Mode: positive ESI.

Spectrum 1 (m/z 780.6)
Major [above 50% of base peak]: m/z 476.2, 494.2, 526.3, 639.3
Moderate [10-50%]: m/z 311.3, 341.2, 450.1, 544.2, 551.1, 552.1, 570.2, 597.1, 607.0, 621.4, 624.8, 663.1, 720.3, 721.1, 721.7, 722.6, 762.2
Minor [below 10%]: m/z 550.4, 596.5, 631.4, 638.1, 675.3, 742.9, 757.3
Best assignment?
Tentative composition C44H79NO8P+. A better scan would help confirm this. RT = 1116 s

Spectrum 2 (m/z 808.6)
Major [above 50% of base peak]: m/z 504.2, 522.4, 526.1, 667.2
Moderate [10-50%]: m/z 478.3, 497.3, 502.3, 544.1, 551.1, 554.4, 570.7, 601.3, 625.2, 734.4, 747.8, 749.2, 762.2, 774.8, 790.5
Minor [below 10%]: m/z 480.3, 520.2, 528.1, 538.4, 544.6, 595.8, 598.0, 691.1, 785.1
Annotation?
Tentative composition C46H83NO8P+. RT = 1268 s

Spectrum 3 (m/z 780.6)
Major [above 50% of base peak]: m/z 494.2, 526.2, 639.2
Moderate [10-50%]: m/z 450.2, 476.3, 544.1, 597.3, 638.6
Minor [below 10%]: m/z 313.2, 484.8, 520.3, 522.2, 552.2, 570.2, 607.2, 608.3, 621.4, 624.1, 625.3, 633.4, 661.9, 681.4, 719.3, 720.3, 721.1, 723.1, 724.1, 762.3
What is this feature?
Tentative composition C44H79NO8P+. A better scan would help confirm this. RT = 1115 s

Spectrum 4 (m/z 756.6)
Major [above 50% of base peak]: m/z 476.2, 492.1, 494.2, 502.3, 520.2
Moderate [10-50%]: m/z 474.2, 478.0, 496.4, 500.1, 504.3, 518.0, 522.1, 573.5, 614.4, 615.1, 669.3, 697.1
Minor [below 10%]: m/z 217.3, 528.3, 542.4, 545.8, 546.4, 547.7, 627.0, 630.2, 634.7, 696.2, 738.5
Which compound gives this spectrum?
Tentative composition C42H79NO8P+. RT = 1202 s

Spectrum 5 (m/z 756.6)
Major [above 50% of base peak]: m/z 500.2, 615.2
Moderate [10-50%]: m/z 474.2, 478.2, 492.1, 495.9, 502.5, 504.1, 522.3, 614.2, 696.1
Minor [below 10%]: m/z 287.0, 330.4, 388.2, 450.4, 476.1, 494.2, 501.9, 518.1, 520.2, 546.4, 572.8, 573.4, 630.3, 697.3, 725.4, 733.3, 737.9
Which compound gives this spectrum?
Tentative composition C42H79NO8P+. RT = 1231 s

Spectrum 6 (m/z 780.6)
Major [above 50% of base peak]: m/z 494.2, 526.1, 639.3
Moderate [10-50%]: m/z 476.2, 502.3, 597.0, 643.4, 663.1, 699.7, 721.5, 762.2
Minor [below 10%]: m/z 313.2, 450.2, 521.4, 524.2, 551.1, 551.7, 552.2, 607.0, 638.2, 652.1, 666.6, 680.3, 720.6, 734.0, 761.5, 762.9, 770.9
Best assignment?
Tentative composition C44H79NO8P+. RT = 1113 s

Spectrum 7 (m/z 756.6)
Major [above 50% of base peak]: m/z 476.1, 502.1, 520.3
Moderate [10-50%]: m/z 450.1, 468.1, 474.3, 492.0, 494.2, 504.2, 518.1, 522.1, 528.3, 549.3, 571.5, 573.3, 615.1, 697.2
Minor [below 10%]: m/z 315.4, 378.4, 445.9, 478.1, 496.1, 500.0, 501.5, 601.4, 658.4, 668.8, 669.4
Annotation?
Tentative composition C42H79NO8P+. RT = 1190 s

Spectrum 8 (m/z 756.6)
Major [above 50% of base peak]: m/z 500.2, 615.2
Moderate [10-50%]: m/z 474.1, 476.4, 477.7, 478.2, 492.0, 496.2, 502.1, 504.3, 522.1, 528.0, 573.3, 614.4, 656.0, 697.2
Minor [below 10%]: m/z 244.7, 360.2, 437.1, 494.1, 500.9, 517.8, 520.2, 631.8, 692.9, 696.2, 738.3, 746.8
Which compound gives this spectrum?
Tentative composition C42H79NO8P+. RT = 1237 s

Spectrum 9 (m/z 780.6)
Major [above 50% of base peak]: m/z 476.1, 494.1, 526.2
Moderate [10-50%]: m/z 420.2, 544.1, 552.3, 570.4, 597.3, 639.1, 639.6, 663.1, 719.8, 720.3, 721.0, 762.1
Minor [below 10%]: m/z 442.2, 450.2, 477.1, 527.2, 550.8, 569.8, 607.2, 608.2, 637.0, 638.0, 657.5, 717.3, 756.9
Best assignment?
Tentative composition C44H79NO8P+. RT = 1129 s

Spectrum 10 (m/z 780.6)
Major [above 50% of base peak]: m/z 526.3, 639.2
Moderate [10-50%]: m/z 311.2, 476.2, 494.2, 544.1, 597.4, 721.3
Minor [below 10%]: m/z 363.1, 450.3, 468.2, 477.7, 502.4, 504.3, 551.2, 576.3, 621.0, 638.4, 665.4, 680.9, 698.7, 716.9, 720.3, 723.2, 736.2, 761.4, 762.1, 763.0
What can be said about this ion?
A weak lead: PA 41:6, C44H75O8P, [M+NH4]+. RT = 1120 s

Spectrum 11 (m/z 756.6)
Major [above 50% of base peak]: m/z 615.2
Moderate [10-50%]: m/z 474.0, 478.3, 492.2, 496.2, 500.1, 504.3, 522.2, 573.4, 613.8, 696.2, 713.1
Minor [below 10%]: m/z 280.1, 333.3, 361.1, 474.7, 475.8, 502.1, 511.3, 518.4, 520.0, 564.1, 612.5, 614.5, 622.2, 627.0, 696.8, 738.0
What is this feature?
Tentative composition C42H79NO8P+. RT = 1241 s

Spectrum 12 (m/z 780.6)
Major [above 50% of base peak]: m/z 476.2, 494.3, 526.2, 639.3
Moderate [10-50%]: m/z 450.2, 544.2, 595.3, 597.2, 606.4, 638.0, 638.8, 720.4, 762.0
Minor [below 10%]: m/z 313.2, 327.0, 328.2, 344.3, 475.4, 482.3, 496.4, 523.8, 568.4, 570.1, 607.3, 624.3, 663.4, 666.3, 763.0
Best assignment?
Tentative composition C44H79NO8P+. A better scan would help confirm this. RT = 1121 s

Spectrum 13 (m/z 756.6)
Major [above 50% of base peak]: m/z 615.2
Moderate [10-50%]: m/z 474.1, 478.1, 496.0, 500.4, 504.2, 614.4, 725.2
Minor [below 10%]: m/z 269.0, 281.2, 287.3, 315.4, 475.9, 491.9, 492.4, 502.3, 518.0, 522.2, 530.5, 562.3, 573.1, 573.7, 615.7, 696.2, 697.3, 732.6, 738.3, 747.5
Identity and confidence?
Tentative composition C42H79NO8P+. RT = 1235 s

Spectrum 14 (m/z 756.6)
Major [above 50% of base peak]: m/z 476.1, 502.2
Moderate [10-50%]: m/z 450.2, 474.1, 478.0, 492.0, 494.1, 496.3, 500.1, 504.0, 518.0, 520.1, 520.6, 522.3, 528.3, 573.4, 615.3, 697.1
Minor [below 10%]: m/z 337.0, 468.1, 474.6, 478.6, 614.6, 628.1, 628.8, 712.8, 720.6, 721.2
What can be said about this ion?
Tentative composition C42H79NO8P+. RT = 1197 s

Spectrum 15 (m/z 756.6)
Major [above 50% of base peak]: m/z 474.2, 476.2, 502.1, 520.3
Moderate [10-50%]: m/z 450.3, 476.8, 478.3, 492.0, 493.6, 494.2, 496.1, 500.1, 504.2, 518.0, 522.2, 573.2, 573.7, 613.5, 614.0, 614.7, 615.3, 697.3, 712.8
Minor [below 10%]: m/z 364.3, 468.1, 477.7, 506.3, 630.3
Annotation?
Tentative composition C42H79NO8P+. RT = 1200 s

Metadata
Species: Homo sapiens
Preparation in this study: Lipid extraction from cultured fibroblasts; lipidomics by LC-MS.
This injection: genotype: PEX3 knockdown; treatment: human cytomegalovirus infection; material: fibroblast cells
Title: MetaboLights MTBLS652 - GNPS Infection-Induced Peroxisome Biogenesis Is a Metabolic Strategy for Herpesvirus Replication
